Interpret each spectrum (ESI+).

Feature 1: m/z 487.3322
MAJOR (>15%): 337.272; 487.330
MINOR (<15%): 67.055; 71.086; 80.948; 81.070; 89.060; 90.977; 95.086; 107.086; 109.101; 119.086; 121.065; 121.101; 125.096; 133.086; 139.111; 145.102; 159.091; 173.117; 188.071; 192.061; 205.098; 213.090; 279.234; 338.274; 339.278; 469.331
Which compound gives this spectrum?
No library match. Formula: undetermined. Small ions: 121.101 C9H13+, 95.086 C7H11+, 81.070 C6H9+. Elutes at 5.4 min.

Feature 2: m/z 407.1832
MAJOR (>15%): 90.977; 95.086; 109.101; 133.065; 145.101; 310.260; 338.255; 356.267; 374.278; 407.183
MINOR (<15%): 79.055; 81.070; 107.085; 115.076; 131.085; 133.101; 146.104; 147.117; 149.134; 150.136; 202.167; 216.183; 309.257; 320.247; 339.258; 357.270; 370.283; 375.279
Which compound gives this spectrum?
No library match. Formula: undetermined. Small ions: 149.134 C11H17+, 147.117 C11H15+, 145.101 C11H13+, 133.101 C10H13+, 131.085 C10H11+, 109.101 C8H13+, 107.085 C8H11+, 95.086 C7H11+, 81.070 C6H9+, 79.055 C6H7+. Elutes at 5.2 min.

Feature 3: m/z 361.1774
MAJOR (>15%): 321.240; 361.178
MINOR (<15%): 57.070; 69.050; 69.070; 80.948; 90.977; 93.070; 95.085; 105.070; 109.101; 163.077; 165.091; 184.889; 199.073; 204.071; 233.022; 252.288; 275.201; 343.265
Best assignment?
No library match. Formula: undetermined. Small ions: 109.101 C8H13+, 105.070 C8H9+, 95.085 C7H11+, 93.070 C7H9+, 69.070 C5H9+, 57.070 C4H9+. Elutes at 5.5 min.

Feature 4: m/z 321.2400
MAJOR (>15%): 85.101 [C6H13+]; 93.070 [C7H9+]; 95.085 [C7H11+]; 105.070 [C8H9+]; 131.086 [C10H11+]; 274.853; 303.233 [C20H31O2+ (loss of H2O)]; 321.240 [C20H33O3+ (precursor)]
MINOR (<15%): 50.956; 57.070 [C4H9+]; 66.941; 69.070 [C5H9+]; 79.055 [C6H7+]; 101.904; 110.999; 113.096 [C7H13O+]; 133.101 [C10H13+]
What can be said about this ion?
Ion formula probably C20H33O3+. This scan alone may not settle the call. Estimated probability 0.60. Elutes at 5.2 min.

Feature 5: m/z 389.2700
MAJOR (>15%): 81.070 [C6H9+]; 165.091 [C10H13O2+]
MINOR (<15%): 57.070 [C4H9+]; 69.070 [C5H9+]; 83.086 [C6H11+]; 89.060; 90.977; 93.070 [C7H9+]; 95.086 [C7H11+]; 107.085 [C8H11+]; 109.101 [C8H13+]; 121.101 [C9H13+]; 123.117 [C9H15+]; 126.022; 135.117 [C10H15+]; 147.116 [C11H15+]; 149.096 [C10H13O+]; 151.111 [C10H15O+]; 164.083; 166.095; 177.092 [C11H13O2+]; 184.889; 191.107 [C12H15O2+]; 203.108 [C13H15O2+]; 205.122 [C13H17O2+]; 252.877; 343.262; 371.258 [C24H35O3+ (loss of H2O)]
Which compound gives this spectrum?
Likely formula C24H36O4 ([M+H]+, ion C24H37O4+). Estimated probability 0.81. Elutes at 5.4 min.
Candidates for C24H36O4 [M+H]+, with the chance of each: CC(=CCCC(C)CCCC1(C)CCc2c(C)c(O)c(C)c(C)c2O1)C(=O)O (in silico) (12%); other (88%)

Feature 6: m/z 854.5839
MAJOR (>15%): 71.086 [C5H11+]; 85.101 [C6H13+]; 87.044 [C4H7O2+]; 89.060 [C4H9O2+]; 133.086 [C6H13O3+]; 177.112 [C8H17O4+]; 247.205 [C17H27O+]; 291.231 [C19H31O2+]
MINOR (<15%): 57.070 [C4H9+]; 90.063; 117.091; 121.065 [C8H9O+]; 121.997; 131.071 [C6H11O3+]; 147.081 [C10H11O+]; 149.959; 165.091 [C10H13O2+]; 238.038; 248.208; 471.099; 501.460; 789.928
Which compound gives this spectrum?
[M+NH4]+ of C43H80O15; a weak lead is CCCCCCCCCc1ccc(OCCOCCOCCOCCOCCOCCOCCOCCOCCOCCOCCOCCOCCOCCO)cc1 or something close to it. Estimated probability 0.52. Elutes at 5.4 min.
Candidates for C43H80O15 [M+NH4]+, with the chance of each: CCCCCCCCCc1ccc(OCCOCCOCCOCCOCCOCCOCCOCCOCCOCCOCCOCCOCCOCCO)cc1 (33%); CCC(C)CCC(CC)c1ccc(OCCOCCOCCOCCOCCOCCOCCOCCOCCOCCOCCOCCOCCOCCO)cc1 (6%); CCCCCCC(C)(C)c1ccc(OCCOCCOCCOCCOCCOCCOCCOCCOCCOCCOCCOCCOCCOCCO)cc1 (4%); other (57%)

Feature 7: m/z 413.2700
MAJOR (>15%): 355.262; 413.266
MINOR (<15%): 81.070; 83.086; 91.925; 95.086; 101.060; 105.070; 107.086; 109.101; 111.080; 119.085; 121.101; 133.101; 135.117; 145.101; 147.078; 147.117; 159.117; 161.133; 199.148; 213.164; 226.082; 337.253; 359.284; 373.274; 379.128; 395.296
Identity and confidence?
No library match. Tentative formulas, best first: C26H37O4+, score 0.34. Small ions: 161.133 C12H17+, 159.117 C12H15+, 147.117 C11H15+, 145.101 C11H13+, 135.117 C10H15+, 133.101 C10H13+, 121.101 C9H13+, 119.085 C9H11+, 109.101 C8H13+, 107.086 C8H11+, 105.070 C8H9+, 95.086 C7H11+, 83.086 C6H11+, 81.070 C6H9+. Elutes at 5.0 min.

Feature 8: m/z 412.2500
MAJOR (>15%): 81.070 [C6H9+]; 86.096 [C5H12N+]; 95.086 [C7H11+]; 107.085 [C8H11+]; 109.101 [C8H13+]; 121.101 [C9H13+]; 126.022 [C2H8NO3S+]; 343.222; 344.226
MINOR (<15%): 57.070 [C4H9+]; 67.054 [C5H7+]; 69.070 [C5H9+]; 71.086 [C5H11+]; 93.070 [C7H9+]; 119.085 [C9H11+]; 132.102 [C6H14NO2+]; 133.101 [C10H13+]; 135.117 [C10H15+]; 145.101 [C11H13+]; 159.117 [C12H15+]; 161.133 [C12H17+]; 163.148 [C12H19+]; 175.148 [C13H19+]; 189.163 [C14H21+]; 203.180 [C15H23+]; 287.237 [C20H31O+]; 345.237; 412.255 [C22H38NO4S+ (precursor)]
Annotation?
Composition C22H38NO4S+; not identified further. Estimated probability 0.94. Elutes at 5.4 min.

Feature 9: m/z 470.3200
MAJOR (>15%): 67.055 [C5H7+]; 85.029 [C4H5O2+]; 95.086 [C7H11+]; 109.101 [C8H13+]; 121.101 [C9H13+]; 159.117 [C12H15+]; 299.257 [C18H35O3+]; 470.327 [C27H45NNaO4+ (precursor)]
MINOR (<15%): 57.070 [C4H9+]; 60.081 [C3H10N+]; 69.070 [C5H9+]; 71.086 [C5H11+]; 81.070 [C6H9+]; 83.086 [C6H11+]; 91.055 [C7H7+]; 105.070 [C8H9+]; 107.086 [C8H11+]; 119.086 [C9H11+]; 131.085 [C10H11+]; 135.117 [C10H15+]; 145.101 [C11H13+]; 147.116 [C11H15+]; 149.133 [C11H17+]; 155.011; 161.098; 161.133 [C12H17+]; 179.144 [C12H19O+]; 379.313
What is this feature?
A weak lead: CAR 20:4, C27H45NO4, [M+Na]+. This ion alone may not settle the call. Estimated probability 0.63. Elutes at 5.2 min.

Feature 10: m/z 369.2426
MAJOR (>15%): 369.243 [C24H33O3+ (precursor)]
MINOR (<15%): 90.977; 91.054 [C7H7+]; 95.086 [C7H11+]; 97.065 [C6H9O+]; 109.101 [C8H13+]; 121.102 [C9H13+]; 123.080 [C8H11O+]; 123.116 [C9H15+]; 124.087; 147.117 [C11H15+]; 173.097 [C12H13O+]; 181.102 [C14H13+]; 195.117 [C15H15+]; 209.117 [C12H17O3+]; 237.111; 263.915
Which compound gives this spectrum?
Ion formula probably C24H33O3+. Estimated probability 0.56. Elutes at 5.1 min.
Candidates, with the chance of each: CC1CC2C(CCC3(C)C2C2CC2C32CCC(=O)O2)C2(C)CCC(=O)C=C12 as [M+H]+ (14%); Medroxyprogesterone acetate, CC(=O)OC1(C(C)=O)CCC2C3CC(C)C4=CC(=O)CCC4(C)C3CCC21C as [M+H-H2O]+ (5%); other (81%)

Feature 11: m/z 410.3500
MAJOR (>15%): 57.070 [C4H9+]; 71.086 [C5H11+]; 85.101 [C6H13+]; 89.060; 133.086; 239.149 [C10H23O6+]; 393.322 [C21H45O6+ (loss of NH3)]
MINOR (<15%): 69.070; 73.065; 87.044; 90.063; 95.086; 97.101 [C7H13+]; 99.117; 130.050; 134.090; 151.097 [C6H15O4+]; 155.179; 177.112; 195.123; 240.153; 247.167; 394.325
Identity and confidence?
[M+NH4]+ of C21H44O6; a weak lead is 2-[2-[2-[2-(2-undecoxyethoxy)ethoxy]ethoxy]ethoxy]ethanol, CCCCCCCCCCCOCCOCCOCCOCCOCCO or something close to it. Class: Organooxygen compounds. Estimated probability 0.56. Elutes at 5.4 min.
Candidates for C21H44O6 [M+NH4]+, with the chance of each: 2-[2-[2-[2-(2-undecoxyethoxy)ethoxy]ethoxy]ethoxy]ethanol, CCCCCCCCCCCOCCOCCOCCOCCOCCO (56%); CC(C)CCCCCCCCOCCOCCOCCOCCOCCO (6%); CCCCCCCC(C)CCOCCOCCOCCOCCOCCO (5%); CCC(C)CCCCCCCOCCOCCOCCOCCOCCO (5%); other (28%)

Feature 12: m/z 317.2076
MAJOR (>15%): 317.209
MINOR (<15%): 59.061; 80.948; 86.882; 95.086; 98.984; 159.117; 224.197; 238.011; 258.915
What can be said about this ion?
Composition C18H30NaO3+; not identified further. This ion alone may not settle the call. Elutes at 5.3 min.

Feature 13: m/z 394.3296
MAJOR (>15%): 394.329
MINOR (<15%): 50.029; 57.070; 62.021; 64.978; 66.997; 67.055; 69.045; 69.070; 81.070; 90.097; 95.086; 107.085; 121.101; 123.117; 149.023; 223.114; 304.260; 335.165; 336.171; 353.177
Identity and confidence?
Composition C22H45NNaO3+; not identified further. This ion alone may not settle the call. Elutes at 5.3 min.

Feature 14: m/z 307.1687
MAJOR (>15%): 90.977; 91.054 [C7H7+]; 105.034 [C7H5O+]; 105.070 [C8H9+]; 117.070 [C9H9+]; 129.070 [C10H9+]; 131.086 [C10H11+]; 141.070 [C11H9+]; 143.086 [C11H11+]; 167.086 [C13H11+]; 179.085 [C14H11+]; 205.101 [C16H13+]; 217.102 [C17H13+ (loss of C4H10O2)]; 245.132 [C19H17+ (loss of C2H6O2)]; 257.134 [C20H17+ (loss of CH6O2)]
MINOR (<15%): 95.086 [C7H11+]; 135.080 [C9H11O+]; 145.065 [C10H9O+]; 155.085 [C12H11+]; 169.101 [C13H13+]; 171.081 [C12H11O+]; 215.085; 219.117 [C17H15+ (loss of C4H8O2)]; 229.101 [C18H13+ (loss of C3H10O2)]; 247.149 [C19H19+ (loss of C2H4O2)]; 258.136; 275.143 [C20H19O+ (loss of CH4O)]; 307.169 [C21H23O2+ (precursor)]
Identity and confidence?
Likely formula C21H22O2 ([M+H]+, ion C21H23O2+). Estimated probability 0.74. Elutes at 5.4 min.

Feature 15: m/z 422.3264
MAJOR (>15%): 81.070 [C6H9+]; 95.086 [C7H11+]; 109.101 [C8H13+]; 121.101 [C9H13+]; 145.101 [C11H13+]; 146.982; 147.117 [C11H15+]; 149.132 [C11H17+]; 159.117 [C12H15+]; 161.133 [C12H17+]; 213.164 [C16H21+]; 215.179 [C16H23+]; 309.258 [C23H33+]; 310.261; 321.143; 337.252 [C24H33O+ (loss of CH11NO3)]; 355.264 [C24H35O2+ (loss of CH9NO2)]; 369.279 [C25H37O2+ (loss of 2 H2O + NH3)]; 373.273 [C24H37O3+ (loss of CH7NO)]; 374.278; 405.300 [C25H41O4+ (loss of NH3)]; 406.304
MINOR (<15%): 90.977; 107.086 [C8H11+]; 119.086 [C9H11+]; 123.117 [C9H15+]; 131.086 [C10H11+]; 356.266
Which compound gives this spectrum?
[M+NH4]+ of C25H40O4; probably methyl (3alpha)-3-hydroxy-12-oxocholan-24-oate, COC(=O)CCC(C)C1CCC2C3CCC4CC(O)CCC4(C)C3CC(=O)C12C or a near isomer. Class: Steroids and steroid derivatives. Estimated probability 0.89. Elutes at 5.3 min.
Candidates for C25H40O4 [M+NH4]+, with the chance of each: methyl (3alpha)-3-hydroxy-12-oxocholan-24-oate, COC(=O)CCC(C)C1CCC2C3CCC4CC(O)CCC4(C)C3CC(=O)C12C (35%); COC1CCC2(C)C(CCC3C2CC(=O)C2(C)C(C(C)CCC(=O)O)CCC32)C1 (9%); COC(=O)CCC(C)C1CCC2C3CCC4CCCCC4(C)C3C(O)C(=O)C12C (3%); other (53%)

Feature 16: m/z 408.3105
MAJOR (>15%): 337.252 [C24H33O+ (loss of H9NO3)]; 355.263 [C24H35O2+ (loss of 2 H2O + NH3)]; 356.267; 373.274 [C24H37O3+ (loss of H2O + NH3)]
MINOR (<15%): 81.070; 95.086; 107.085 [C8H11+]; 121.101; 133.101; 135.117; 145.101; 147.117 [C11H15+]; 157.101; 159.117 [C12H15+]; 161.133; 199.148; 211.148; 213.164 [C16H21+]; 227.179; 229.158; 241.159; 285.221; 313.215; 319.242 [C24H31+ (loss of H11NO4)]; 320.245; 338.255; 374.277; 408.311 [C24H42NO4+ (precursor)]
What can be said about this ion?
[M+NH4]+ of C24H38O4; a weak lead is 7alpha-hydroxy-3-oxo-5beta-cholan-24-oate, CC(CCC(=O)O)C1CCC2C3C(O)CC4CC(=O)CCC4(C)C3CCC12C or something close to it. Class: Steroids and steroid derivatives. Estimated probability 0.68. Elutes at 5.0 min.
Candidates for C24H38O4 [M+NH4]+, with the chance of each: 7alpha-hydroxy-3-oxo-5beta-cholan-24-oate, CC(CCC(=O)O)C1CCC2C3C(O)CC4CC(=O)CCC4(C)C3CCC12C (41%); 12alpha-hydroxy-3-oxo-5beta-cholan-24-oate, CC(CCC(=O)O)C1CCC2C3CCC4CC(=O)CCC4(C)C3CC(O)C12C (24%); 3beta-Hydroxy-11-oxo-5beta-cholan-24-oic Acid, CC(CCC(=O)O)C1CCC2C3CCC4CC(O)CCC4(C)C3C(=O)CC12C (6%); CC(CCC(=O)O)C1CCC2C3CC(=O)C4CC(O)CCC4(C)C3CCC12C (5%); other (24%)

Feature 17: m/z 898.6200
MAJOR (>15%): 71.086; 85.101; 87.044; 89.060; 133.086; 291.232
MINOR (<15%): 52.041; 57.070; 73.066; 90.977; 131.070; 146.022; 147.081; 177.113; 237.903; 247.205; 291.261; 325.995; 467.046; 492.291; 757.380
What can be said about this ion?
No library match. Formula: undetermined. Small ions: 89.060 C4H9O2+, 87.044 C4H7O2+, 85.101 C6H13+, 71.086 C5H11+, 57.070 C4H9+. Possible markers: 89.060 (polyethylene glycol unit). Elutes at 5.3 min.

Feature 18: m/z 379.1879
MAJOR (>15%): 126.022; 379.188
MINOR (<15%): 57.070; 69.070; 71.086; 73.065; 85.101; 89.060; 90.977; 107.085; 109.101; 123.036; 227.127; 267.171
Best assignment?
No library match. Tentative formulas, best first: C17H32O7P+, score 0.55. Top candidate: [M+H]+ of C17H31O7P. Assuming C17H32O7P+: fragment formulas: 267.171 C12H28O4P+, 227.127 C12H19O4+, 109.101 C8H13+, 107.085 C8H11+, 89.060 C4H9O2+, 85.101 C6H13+, 73.065 C4H9O+, 71.086 C5H11+, 69.070 C5H9+, 57.070 C4H9+. Elutes at 5.1 min.

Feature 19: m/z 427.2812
MAJOR (>15%): 427.282 [C25H40NaO4+ (precursor)]
MINOR (<15%): 59.050 [C3H7O+]; 69.070 [C5H9+]; 81.070 [C6H9+]; 90.977; 93.070 [C7H9+]; 95.086 [C7H11+]; 105.070 [C8H9+]; 107.086 [C8H11+]; 109.101 [C8H13+]; 119.086 [C9H11+]; 121.101 [C9H13+]; 123.117 [C9H15+]; 133.101 [C10H13+]; 135.117 [C10H15+]; 147.117 [C11H15+]; 149.096 [C10H13O+]; 149.132 [C11H17+]; 161.132 [C12H17+]; 163.148 [C12H19+]; 165.091 [C10H13O2+]; 166.095; 175.148 [C13H19+]; 177.164 [C13H21+]; 189.128 [C13H17O+]; 189.164 [C14H21+]; 190.167; 203.180 [C15H23+]
What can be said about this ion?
Likely formula C25H40O4 ([M+Na]+, ion C25H40NaO4+). This ion alone may not settle the call. Estimated probability 0.76. Elutes at 5.2 min.

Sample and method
Source: Mus musculus
Mass spectrometer: Q Exactive
Preparation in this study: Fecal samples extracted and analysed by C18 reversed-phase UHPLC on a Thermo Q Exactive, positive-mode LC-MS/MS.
Method: C18 RP UHPLC, Q Exactive, positive mode
Treatment: control (no sleep disruption)
Medium: high-fat diet
Time: before sleep disruption
Latitude and longitude as deposited: 42.06 N, 87.67 W
Material: feces
Strain: C57BL/6N
Dataset: ONR MouseStudy
Repository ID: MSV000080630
